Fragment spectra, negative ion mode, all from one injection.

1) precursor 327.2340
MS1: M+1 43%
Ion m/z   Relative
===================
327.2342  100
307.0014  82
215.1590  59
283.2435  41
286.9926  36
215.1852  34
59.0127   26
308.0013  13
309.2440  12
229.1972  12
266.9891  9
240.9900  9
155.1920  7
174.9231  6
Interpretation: Ion formula C22H31O2-; adduct and structure open. tR 4.7 min.

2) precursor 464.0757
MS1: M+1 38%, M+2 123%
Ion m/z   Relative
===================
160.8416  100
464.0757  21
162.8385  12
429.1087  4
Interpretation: Likely inorganic or metal-containing ion. Confidence 0.80. tR 4.5 min.

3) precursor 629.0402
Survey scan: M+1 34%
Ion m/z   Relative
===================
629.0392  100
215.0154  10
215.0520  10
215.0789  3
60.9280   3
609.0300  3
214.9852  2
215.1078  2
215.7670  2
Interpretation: Tentative formulas, best first: C20H22O21P-, score 0.48; C27H17O18-, score 0.19. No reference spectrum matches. tR 4.5 min.

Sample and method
Sample origin: Danio rerio
Acquired on: Thermo Q Exactive HF-X Orbitrap
Run details: time: 4 weeks; genotype: wild type; material: muscle; method: reversed phase C18, positive/negative switching, lipidomics; chromatography: Reversed phase; ACQUITY UPLC BEH C18 (100 x 2.1mm,1.7um)
Project: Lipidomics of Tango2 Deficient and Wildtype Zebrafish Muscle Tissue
